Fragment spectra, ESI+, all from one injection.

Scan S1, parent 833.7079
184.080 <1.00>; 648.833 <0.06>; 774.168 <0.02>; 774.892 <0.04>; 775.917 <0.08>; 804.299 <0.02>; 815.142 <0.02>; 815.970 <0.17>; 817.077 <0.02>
Best ion formula, uncertain: C47H98N2O7P+. A better scan would help confirm this. Elutes at 3752 s.

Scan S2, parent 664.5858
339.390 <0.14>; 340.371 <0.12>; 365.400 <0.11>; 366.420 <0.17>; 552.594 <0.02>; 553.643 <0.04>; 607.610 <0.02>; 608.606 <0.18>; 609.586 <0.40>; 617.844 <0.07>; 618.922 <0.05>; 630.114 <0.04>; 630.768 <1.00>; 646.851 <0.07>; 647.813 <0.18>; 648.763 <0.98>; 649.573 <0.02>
Likely inorganic or metal-containing ion. Elutes at 3757 s.

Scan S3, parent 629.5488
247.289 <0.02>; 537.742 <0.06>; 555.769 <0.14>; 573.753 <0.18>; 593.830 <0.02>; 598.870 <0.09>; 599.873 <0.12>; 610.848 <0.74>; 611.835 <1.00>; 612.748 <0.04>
Likely inorganic or metal-containing ion. Elutes at 3757 s.

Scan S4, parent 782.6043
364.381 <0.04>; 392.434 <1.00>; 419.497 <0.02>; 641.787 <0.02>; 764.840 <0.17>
Best ion formula, uncertain: C45H85NO7P+. A better scan would help confirm this. Elutes at 3759 s.

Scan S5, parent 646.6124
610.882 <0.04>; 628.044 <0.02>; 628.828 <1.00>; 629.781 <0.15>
Composition C42H80NO3+; not identified further. A better scan would help confirm this. Much of the strong signal is not assigned to this ion. Elutes at 3760 s.

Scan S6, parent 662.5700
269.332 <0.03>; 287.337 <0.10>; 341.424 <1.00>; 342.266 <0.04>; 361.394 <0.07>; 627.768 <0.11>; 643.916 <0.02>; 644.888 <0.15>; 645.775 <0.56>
Composition C41H76NO5+; not identified further. A better scan would help confirm this. Much of the strong signal is not assigned to this ion. Elutes at 3761 s.

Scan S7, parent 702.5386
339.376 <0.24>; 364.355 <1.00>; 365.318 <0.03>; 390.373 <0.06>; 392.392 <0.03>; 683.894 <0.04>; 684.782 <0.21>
Composition C39H77NO7P+; not identified further. A better scan would help confirm this. Elutes at 3762 s.

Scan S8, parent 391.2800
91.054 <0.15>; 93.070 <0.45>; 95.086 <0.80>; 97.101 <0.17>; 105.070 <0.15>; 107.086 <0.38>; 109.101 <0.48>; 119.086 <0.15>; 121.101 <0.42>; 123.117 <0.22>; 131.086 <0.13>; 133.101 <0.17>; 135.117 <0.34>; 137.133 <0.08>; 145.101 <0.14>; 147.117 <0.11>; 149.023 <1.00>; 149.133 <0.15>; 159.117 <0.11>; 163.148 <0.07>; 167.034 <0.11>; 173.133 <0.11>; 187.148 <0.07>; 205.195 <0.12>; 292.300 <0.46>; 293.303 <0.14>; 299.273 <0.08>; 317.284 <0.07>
Small ions: 173.133 C13H17+, 163.148 C12H19+, 159.117 C12H15+, 149.133 C11H17+, 147.117 C11H15+, 145.101 C11H13+, 137.133 C10H17+, 135.117 C10H15+, 133.101 C10H13+, 131.086 C10H11+, 123.117 C9H15+, 121.101 C9H13+, 119.086 C9H11+, 109.101 C8H13+, 107.086 C8H11+, 105.070 C8H9+, 97.101 C7H13+, 95.086 C7H11+, 93.070 C7H9+, 91.054 C7H7+. Commonly read as 91.054 (benzyl or tropylium), though other structures fit. Elutes at 3763 s.

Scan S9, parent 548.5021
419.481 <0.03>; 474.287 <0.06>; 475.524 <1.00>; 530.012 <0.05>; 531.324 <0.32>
Likely inorganic or metal-containing ion. A better scan would help confirm this. Elutes at 3768 s.

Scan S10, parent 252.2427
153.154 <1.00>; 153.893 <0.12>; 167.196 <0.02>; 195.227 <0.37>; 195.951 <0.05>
Composition C15H30N3+; not identified further. A better scan would help confirm this. Much of the strong signal is not assigned to this ion. Elutes at 3771 s.

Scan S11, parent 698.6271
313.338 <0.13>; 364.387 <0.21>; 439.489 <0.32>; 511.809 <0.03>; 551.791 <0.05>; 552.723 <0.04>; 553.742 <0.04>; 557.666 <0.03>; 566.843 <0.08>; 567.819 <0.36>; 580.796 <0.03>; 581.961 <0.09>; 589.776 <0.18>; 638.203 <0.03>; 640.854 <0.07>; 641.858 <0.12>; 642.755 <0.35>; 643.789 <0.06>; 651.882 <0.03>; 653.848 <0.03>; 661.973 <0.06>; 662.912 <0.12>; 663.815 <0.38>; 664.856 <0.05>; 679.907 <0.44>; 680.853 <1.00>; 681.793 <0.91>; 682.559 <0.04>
Best ion formula, uncertain: C42H84NO6+. Much of the strong signal is not assigned to this ion. Elutes at 3771 s.

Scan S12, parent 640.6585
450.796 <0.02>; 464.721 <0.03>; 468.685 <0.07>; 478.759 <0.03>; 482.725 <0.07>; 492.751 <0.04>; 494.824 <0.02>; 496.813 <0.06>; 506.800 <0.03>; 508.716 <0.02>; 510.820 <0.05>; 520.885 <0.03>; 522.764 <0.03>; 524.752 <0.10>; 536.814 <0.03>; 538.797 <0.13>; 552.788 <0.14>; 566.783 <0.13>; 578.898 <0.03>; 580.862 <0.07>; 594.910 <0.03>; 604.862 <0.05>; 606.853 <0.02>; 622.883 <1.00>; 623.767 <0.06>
Likely inorganic or metal-containing ion. Elutes at 3777 s.

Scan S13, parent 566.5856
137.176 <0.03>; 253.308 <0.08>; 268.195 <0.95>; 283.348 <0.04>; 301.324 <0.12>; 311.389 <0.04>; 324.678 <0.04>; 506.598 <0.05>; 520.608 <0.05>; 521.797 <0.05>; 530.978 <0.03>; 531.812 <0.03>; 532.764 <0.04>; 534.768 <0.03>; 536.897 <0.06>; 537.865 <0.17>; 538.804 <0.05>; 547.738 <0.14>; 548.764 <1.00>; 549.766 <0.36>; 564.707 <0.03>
Likely inorganic or metal-containing ion. Elutes at 3777 s.

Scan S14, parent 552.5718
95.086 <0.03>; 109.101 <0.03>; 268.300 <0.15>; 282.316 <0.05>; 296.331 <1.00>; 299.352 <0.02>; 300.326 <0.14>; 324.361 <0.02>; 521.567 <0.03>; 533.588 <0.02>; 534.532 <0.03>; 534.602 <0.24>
Best ion formula, uncertain: C36H74NO2+. A better scan would help confirm this. Elutes at 3783 s.
Fragment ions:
268.300 = C18H38N+
282.316 = C19H40N+
296.331 = C20H42N+
300.326 = C19H42NO+

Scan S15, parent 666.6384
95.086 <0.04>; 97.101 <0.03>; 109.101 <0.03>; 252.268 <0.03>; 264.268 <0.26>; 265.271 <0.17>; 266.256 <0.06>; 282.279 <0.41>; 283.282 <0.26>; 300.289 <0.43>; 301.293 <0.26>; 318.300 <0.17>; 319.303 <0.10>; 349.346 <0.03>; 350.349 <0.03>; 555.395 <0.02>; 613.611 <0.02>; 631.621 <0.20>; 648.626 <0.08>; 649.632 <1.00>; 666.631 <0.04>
Composition C42H84NO4+; not identified further. Elutes at 3785 s.

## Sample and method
Species: Homo sapiens
MS platform: LTQ Orbitrap Velos
Treatment: icMERS-CoV infection
Time: 12 h
Method: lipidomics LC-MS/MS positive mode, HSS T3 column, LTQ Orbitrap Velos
Material: primary human airway epithelial cells
Dataset: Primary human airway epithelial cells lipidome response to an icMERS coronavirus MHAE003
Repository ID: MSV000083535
